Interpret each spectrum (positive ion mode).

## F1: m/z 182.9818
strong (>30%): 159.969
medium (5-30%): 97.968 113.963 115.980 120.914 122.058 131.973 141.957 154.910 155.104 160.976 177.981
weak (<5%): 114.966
Reads as inorganic or metal-containing ion. Confidence 0.80. Retention 0.6 min.

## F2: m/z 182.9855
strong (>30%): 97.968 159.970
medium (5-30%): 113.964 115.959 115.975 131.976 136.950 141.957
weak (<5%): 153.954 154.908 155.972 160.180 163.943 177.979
Reads as inorganic or metal-containing ion. Confidence 0.80. Retention 0.8 min.

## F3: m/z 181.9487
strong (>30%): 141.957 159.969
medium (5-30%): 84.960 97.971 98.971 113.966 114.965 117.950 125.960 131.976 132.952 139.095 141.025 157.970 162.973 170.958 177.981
Reads as inorganic or metal-containing ion. Confidence 0.80. Retention 1.5 min.

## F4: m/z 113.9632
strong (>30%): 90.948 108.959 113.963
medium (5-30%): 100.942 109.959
Likely iron adduct ion: FeC2H4NO+. A better scan would help confirm this. Confidence 0.93. Retention 2.3 min.

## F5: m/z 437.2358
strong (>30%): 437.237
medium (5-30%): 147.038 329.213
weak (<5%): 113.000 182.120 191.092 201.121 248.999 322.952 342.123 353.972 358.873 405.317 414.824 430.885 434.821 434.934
Tentative composition C18H38NaO10+. Another ion of the same compound would help confirm this. Retention 2.6 min.

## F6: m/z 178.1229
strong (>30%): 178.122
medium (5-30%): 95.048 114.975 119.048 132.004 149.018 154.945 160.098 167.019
Tentative composition C11H16NO+. Retention 3.0 min.

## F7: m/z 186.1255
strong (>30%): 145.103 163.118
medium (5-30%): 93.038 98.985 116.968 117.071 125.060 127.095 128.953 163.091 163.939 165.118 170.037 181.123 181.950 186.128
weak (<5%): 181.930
No formula scored well. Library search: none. Retention 3.8 min.

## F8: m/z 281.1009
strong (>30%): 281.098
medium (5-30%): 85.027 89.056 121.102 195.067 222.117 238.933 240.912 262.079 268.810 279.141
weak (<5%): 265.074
Tentative composition C12H18NaO6+. A better scan would help confirm this. Retention 3.8 min.

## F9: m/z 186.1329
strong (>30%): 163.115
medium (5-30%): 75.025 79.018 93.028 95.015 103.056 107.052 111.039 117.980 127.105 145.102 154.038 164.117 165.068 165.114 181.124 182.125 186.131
No formula scored well. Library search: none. Retention 4.0 min.

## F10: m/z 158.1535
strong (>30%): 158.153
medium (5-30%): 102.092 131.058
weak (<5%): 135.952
Likely formula C9H19NO ([M+H]+, ion C9H20NO+). Retention 4.3 min.

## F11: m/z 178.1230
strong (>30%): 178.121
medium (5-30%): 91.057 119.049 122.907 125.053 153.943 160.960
Ion formula C11H16NO+; adduct and structure open. A better scan would help confirm this. Retention 4.5 min.

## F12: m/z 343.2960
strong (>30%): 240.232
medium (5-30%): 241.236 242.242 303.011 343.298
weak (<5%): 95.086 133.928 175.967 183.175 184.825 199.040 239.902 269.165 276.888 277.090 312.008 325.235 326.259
Ion formula C19H39N2O3+; adduct and structure open. A better scan would help confirm this. Confidence 0.98. Retention 4.6 min.
Peak assignments: 343.298 C19H39N2O3+ (precursor); 240.232 C15H30NO+; 183.175 C12H23O+

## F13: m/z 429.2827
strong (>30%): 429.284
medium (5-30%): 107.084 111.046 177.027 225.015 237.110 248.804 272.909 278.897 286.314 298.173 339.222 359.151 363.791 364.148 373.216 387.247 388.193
Ion formula C21H42NaO7+; adduct and structure open. Another ion of the same compound would help confirm this. Retention 5.0 min.

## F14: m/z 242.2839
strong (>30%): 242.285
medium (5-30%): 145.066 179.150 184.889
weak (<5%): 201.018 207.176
Ion formula C16H36N+; adduct and structure open. Retention 5.0 min.

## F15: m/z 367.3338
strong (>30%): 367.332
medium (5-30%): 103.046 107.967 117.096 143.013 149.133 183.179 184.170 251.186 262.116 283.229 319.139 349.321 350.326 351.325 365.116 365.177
Tentative composition C22H43N2O2+. A better scan would help confirm this. Retention 5.1 min.

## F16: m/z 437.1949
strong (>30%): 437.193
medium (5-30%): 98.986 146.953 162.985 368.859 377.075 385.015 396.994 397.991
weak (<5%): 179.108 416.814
Tentative composition C24H30NaO6+. A better scan would help confirm this. Retention 5.2 min.

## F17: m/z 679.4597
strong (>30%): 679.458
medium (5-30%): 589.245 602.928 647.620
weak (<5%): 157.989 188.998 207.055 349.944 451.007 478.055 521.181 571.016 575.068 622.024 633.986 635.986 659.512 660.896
Tentative composition C33H68NaO12+. Another ion of the same compound would help confirm this. Retention 5.3 min.

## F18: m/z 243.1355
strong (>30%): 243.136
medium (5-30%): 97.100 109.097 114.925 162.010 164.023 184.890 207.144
Tentative composition C14H20NaO2+. A better scan would help confirm this. Retention 5.7 min.

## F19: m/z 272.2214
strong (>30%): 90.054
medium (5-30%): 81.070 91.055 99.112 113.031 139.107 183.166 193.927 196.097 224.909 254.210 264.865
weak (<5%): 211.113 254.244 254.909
Likely formula C15H29NO3 ([M+H]+, ion C15H30NO3+). Likely class: Carboxylic acids and derivatives. Confidence 0.88. Retention 5.7 min.
Peak assignments: 254.210 C15H28NO2+ loss of H2O; 90.054 C3H8NO2+; 81.070 C6H9+
Ranked candidates for C15H29NO3 [M+H]+: N-Dodecanoyl-N-methylglycine, CCCCCCCCCCCC(=O)N(C)CC(=O)O 13%; 2-(dodecanoylamino)propanoic acid, CCCCCCCCCCCC(=O)NC(C)C(=O)O 8%; other 79%

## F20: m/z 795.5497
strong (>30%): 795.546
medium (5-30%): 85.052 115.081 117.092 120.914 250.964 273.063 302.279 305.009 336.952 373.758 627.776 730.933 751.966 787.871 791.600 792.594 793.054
Tentative composition C39H80NaO14+. Another ion of the same compound would help confirm this. Retention 5.8 min.

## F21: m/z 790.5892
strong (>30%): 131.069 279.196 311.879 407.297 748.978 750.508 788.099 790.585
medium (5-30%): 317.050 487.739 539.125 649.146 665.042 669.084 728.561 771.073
Tentative composition C39H84NO14+. A better scan would help confirm this. Some main peaks are unassigned, so the spectrum may be mixed. Retention 5.8 min.

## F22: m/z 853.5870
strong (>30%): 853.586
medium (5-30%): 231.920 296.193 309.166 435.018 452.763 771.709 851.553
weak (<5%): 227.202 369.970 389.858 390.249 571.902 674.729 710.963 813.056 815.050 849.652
Tentative composition C42H86NaO15+. Another ion of the same compound would help confirm this. Retention 6.0 min.

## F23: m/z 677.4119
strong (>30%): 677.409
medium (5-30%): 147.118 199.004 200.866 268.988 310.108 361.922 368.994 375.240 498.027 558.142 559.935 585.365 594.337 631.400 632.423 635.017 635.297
Tentative composition C34H61O13+. A better scan would help confirm this. Retention 6.2 min.

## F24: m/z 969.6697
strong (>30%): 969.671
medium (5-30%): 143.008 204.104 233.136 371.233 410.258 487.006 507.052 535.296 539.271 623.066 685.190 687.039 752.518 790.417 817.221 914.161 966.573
Ion formula C48H98NaO17+; adduct and structure open. Another ion of the same compound would help confirm this. Retention 6.6 min.

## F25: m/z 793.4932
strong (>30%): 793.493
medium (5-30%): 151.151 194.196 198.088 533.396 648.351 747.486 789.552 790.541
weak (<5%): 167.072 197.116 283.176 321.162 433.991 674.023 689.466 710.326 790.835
Ion formula C38H74NaO15+; adduct and structure open. Another ion of the same compound would help confirm this. Retention 6.7 min.

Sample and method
Acquired on: maXis
Study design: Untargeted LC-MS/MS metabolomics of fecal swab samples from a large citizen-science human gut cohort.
Run details: run type: blank
Study: AmericanGut3K dataset
Tags: Fecal
